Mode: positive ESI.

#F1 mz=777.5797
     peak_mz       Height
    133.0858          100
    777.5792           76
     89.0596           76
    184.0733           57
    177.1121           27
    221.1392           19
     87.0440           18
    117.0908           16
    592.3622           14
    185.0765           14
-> Low-mass fragments fit 133.0858 C6H13O3+, 117.0908 C6H13O2+, 89.0596 C4H9O2+, 87.0440 C4H7O2+. Possible markers: 133.0858 (polyethylene glycol unit), 89.0596 (polyethylene glycol unit). Formula: undetermined. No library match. The spectrum may be mixed. Observed at 305 s. Collision energy 35.

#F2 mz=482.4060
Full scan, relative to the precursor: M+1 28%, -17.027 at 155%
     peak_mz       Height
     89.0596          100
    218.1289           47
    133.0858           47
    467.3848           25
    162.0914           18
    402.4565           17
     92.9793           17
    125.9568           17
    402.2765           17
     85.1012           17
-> Low-mass fragments fit 133.0858 C6H13O3+, 89.0596 C4H9O2+, 85.1012 C6H13+. Possible markers: 133.0858 (polyethylene glycol unit), 89.0596 (polyethylene glycol unit). Formula: undetermined. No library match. Observed at 268 s. Collision energy 35.

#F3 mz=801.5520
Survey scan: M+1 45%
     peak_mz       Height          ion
    219.1745          100   C15H23O+
    184.0731            7
    203.1431            4   C14H19O+
    626.3492            1
    489.2796            1
-> Tentative composition C48H73N4O6+. Confidence 0.64. Observed at 258 s. Collision energy 35.
Candidates for C48H69N3O6 [M+NH4]+, with the chance of each: Irganox 3114, CC(C)(C)c1cc(Cn2c(=O)n(Cc3cc(C(C)(C)C)c(O)c(C(C)(C)C)c3)c(=O)n(Cc3cc(C(C)(C)C)c(O)c(C(C)(C)C)c3)c2=O)cc(C(C)(C)C)c1O: 0.30 | other: 0.70

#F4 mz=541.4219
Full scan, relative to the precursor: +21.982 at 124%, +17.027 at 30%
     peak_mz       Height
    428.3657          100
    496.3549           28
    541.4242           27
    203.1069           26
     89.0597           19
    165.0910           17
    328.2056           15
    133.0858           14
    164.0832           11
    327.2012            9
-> Low-mass fragments fit 133.0858 C6H13O3+, 89.0597 C4H9O2+. Possible markers: 89.0597 (polyethylene glycol unit). Tentative formulas, best first: C30H57N2O6+, score 0.19. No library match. Observed at 263 s. Collision energy 35.

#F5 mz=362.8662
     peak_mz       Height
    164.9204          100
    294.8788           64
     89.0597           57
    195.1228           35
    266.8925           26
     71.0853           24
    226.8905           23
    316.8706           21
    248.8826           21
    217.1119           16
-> Reads as inorganic or metal-containing ion. Confidence 0.80. The spectrum may be mixed. Observed at 251 s. Collision energy 35.

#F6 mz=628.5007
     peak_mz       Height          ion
    613.4824          100
    277.2166           43  C18H29O2+
    219.1742           37   C15H23O+
     89.0597           28    C4H9O2+
    337.2751           28  C24H35N+•
    133.0862           19   C6H13O3+
    339.2903           18  C21H39O3+
     83.0857           16     C6H11+
    151.1117           16   C10H15O+
     95.0856           14     C7H11+
-> Tentative composition C32H70NO10+. The call may need more than this one scan. Confidence 0.67. The spectrum may be mixed. Observed at 309 s. Collision energy 35.

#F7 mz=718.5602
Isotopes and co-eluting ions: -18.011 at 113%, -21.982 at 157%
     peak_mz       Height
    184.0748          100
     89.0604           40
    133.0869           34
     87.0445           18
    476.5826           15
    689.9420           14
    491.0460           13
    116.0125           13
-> Tentatively the lipid SM 34:2;O3 (C39H77N2O7P, [M+H]+). What was isolated is the M+1 isotope of that ion. Confidence 0.54. Observed at 306 s. Collision energy 35.

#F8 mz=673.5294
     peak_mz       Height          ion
    184.0733          100 C5H15NO4P+
     89.0596           22
    133.0857           21
    611.4670           21 C35H66NO5P+•
    185.0766           13
    336.2241           11
     98.9038            8
    504.7637            8
    219.1751            8   C15H23O+
    124.9998            8   C2H6O4P+
-> Ion C37H74N2O6P+, likely [M+H]+ of C37H73N2O6P; structure open. Confidence 0.79. The spectrum may be mixed. Observed at 261 s. Collision energy 35.

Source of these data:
Sample origin: Homo sapiens
Mass spectrometer: Obitrap ID-X Tribrid
Study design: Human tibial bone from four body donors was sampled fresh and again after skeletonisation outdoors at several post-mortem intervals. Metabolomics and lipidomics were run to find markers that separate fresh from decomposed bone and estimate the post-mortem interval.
Sample: material: tibial bone; clinical group: deceased body donor; method: reversed-phase C18, positive ESI, lipidomics; time: 2-10 days (fresh, pre-placement); decomposition stage: Fresh
Dataset: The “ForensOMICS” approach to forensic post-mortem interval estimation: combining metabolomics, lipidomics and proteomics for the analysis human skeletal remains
